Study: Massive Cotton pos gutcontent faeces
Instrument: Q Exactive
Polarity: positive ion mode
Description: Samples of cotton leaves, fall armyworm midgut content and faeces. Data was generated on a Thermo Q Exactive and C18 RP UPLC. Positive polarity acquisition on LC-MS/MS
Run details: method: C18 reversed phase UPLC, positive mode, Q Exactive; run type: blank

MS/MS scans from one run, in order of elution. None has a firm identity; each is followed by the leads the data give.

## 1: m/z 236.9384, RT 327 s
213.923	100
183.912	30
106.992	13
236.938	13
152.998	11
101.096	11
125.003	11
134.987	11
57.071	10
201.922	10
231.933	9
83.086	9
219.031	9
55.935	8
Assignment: Reads as inorganic or metal-containing ion. (p = 0.80)

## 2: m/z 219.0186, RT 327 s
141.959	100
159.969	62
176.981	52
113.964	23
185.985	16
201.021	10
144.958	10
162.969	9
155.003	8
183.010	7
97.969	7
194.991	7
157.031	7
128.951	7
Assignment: Reads as inorganic or metal-containing ion. (p = 0.80)

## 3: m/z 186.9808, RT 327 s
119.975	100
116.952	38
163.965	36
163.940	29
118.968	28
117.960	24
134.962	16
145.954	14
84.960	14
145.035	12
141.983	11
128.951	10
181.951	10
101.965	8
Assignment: Reads as inorganic or metal-containing ion. (p = 0.80)

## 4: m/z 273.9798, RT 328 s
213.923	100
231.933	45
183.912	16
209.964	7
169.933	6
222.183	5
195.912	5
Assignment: Reads as inorganic or metal-containing ion. (p = 0.80)

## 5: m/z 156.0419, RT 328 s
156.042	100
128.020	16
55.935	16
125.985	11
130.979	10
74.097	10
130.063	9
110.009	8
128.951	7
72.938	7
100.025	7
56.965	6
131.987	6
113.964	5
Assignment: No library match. No confident formula.

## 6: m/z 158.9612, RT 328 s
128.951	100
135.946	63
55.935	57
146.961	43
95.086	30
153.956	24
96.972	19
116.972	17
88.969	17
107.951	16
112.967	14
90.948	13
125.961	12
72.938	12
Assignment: Reads as inorganic or metal-containing ion. (p = 0.80)

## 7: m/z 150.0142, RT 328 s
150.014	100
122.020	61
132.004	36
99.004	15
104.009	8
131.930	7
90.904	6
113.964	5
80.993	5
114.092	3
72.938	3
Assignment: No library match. No confident formula. Neutral losses: H2O to 132.004, CO to 122.020, CH2O2 to 104.009.

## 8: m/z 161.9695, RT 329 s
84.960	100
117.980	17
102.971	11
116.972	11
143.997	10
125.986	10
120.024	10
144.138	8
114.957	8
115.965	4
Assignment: Reads as inorganic or metal-containing ion. (p = 0.80)

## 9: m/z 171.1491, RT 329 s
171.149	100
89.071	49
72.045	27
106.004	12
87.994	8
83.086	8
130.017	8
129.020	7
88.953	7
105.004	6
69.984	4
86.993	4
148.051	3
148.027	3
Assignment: Likely formula C9H18N2O ([M+H]+, ion C9H19N2O+). (p = 0.86).
Annotated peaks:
- 171.149: C9H19N2O+ (precursor)
- 89.071: C3H9N2O+ (loss of C6H10)
- 83.086: C6H11+ (loss of C3H8N2O)
- 72.045: C3H6NO+ (loss of C6H13N)
Ranked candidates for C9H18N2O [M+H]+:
- 3-Cyclohexyl-1,1-dimethylurea, CN(C)C(=O)NC1CCCCC1 0.18
- other 0.82

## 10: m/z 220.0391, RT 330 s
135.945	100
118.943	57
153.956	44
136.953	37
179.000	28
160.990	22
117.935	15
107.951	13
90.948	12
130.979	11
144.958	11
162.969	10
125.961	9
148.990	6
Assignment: Reads as inorganic or metal-containing ion. (p = 0.80)

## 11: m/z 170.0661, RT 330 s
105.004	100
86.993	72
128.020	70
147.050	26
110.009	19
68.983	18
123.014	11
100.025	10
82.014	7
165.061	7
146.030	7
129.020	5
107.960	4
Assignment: Likely magnesium adduct ion: MgC6H12NO3+. (p = 0.86)

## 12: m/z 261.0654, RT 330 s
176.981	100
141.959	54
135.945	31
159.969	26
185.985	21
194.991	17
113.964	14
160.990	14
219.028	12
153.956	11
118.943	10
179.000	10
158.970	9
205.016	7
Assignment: Likely iron adduct ion: FeC10H18N2ONa+. (p = 0.95)

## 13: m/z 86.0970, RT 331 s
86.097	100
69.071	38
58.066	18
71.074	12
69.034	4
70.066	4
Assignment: Likely formula C5H11N ([M+H]+, ion C5H12N+). (p = 0.87).
Annotated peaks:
- 86.097: C5H12N+ (precursor)
- 70.066: C4H8N+ (loss of CH4)
- 69.071: C5H9+ (loss of NH3)
- 58.066: C3H8N+ (loss of C2H4)
Ranked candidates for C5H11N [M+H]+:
- Piperidine, C1CCNCC1 0.39
- 3-methylbutan-1-imine, CC(C)CC=N 0.10
- 2-methylbutan-1-imine, CCC(C)C=N 0.04
- other 0.47

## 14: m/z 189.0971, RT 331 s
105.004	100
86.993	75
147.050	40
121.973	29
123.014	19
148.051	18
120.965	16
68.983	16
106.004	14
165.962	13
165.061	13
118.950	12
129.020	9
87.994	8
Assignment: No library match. No confident formula. Neutral losses: C3H6 to 147.050.

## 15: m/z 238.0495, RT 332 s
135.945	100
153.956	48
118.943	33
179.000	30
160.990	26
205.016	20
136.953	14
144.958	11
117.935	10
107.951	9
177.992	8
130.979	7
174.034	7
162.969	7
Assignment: Reads as inorganic or metal-containing ion. (p = 0.80)

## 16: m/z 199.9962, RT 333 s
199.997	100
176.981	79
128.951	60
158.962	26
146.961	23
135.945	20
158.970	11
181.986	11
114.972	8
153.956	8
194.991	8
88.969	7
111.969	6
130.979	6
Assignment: Reads as inorganic or metal-containing ion. (p = 0.80)

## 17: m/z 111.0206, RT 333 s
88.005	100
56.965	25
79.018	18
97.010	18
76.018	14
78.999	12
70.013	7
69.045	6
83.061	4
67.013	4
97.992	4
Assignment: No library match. No confident formula.

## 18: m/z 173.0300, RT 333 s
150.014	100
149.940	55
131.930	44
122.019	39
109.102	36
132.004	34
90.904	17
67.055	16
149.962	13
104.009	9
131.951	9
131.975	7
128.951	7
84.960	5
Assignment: Reads as inorganic or metal-containing ion. (p = 0.80)

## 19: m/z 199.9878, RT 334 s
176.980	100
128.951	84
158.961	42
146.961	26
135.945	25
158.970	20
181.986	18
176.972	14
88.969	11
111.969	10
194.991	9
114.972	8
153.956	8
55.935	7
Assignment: Reads as inorganic or metal-containing ion. (p = 0.80)

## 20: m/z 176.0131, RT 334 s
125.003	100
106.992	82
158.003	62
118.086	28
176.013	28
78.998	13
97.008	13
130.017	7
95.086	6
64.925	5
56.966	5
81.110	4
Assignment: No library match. No confident formula. Neutral losses: H2O to 158.003.

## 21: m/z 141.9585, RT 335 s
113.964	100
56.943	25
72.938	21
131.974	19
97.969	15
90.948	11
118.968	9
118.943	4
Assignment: Reads as inorganic or metal-containing ion. (p = 0.80)

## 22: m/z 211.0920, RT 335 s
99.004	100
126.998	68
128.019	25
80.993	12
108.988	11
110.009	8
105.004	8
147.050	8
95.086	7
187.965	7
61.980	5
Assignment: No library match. Formula candidates: C8H20O2PS+ (score 0.10, explains 60%). Fragments with one fitting formula: 95.086 C7H11+.

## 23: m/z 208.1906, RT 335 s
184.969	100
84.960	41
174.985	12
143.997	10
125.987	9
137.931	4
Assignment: Reads as inorganic or metal-containing ion. (p = 0.80)

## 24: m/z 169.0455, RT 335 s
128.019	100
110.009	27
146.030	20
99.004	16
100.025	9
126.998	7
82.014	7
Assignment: Likely magnesium adduct ion: MgC5H9N2O3+. (p = 0.93)

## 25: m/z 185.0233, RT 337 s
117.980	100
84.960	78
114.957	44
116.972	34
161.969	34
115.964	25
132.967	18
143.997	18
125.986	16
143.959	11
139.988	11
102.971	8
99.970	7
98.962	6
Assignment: Reads as inorganic or metal-containing ion. (p = 0.80)

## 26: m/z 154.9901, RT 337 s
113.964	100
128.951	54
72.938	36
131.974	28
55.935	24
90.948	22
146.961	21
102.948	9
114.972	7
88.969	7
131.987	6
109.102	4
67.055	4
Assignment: Reads as inorganic or metal-containing ion. (p = 0.80)

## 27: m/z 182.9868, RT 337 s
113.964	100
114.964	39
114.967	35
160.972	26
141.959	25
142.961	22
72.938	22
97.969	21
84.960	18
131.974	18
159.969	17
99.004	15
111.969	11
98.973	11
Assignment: Reads as inorganic or metal-containing ion. (p = 0.80)

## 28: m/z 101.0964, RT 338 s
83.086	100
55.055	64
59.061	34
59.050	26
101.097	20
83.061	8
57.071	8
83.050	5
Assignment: Likely formula C6H12O ([M+H]+, ion C6H13O+). (p = 0.90).
Annotated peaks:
- 101.097: C6H13O+ (precursor)
- 83.086: C6H11+ (loss of H2O)
- 59.050: C3H7O+ (loss of C3H6)
- 57.071: C4H9+ (loss of C2H4O)
- 55.055: C4H7+ (loss of C2H6O)
Ranked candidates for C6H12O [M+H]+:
- Ethyl isopropyl ketone, CCC(=O)C(C)C 0.12
- Methyl isobutyl ketone, CC(=O)CC(C)C 0.03
- other 0.85

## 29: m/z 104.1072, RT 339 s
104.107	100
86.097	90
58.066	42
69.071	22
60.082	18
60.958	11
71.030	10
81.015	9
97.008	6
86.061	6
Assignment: Ion formula probably C5H14NO+. (p = 0.88).
Annotated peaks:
- 104.107: C5H14NO+ (precursor)
- 86.097: C5H12N+ (loss of H2O)
- 69.071: C5H9+ (loss of H2O + NH3)
- 60.082: C3H10N+ (loss of C2H4O)
- 58.066: C3H8N+ (loss of C2H6O)
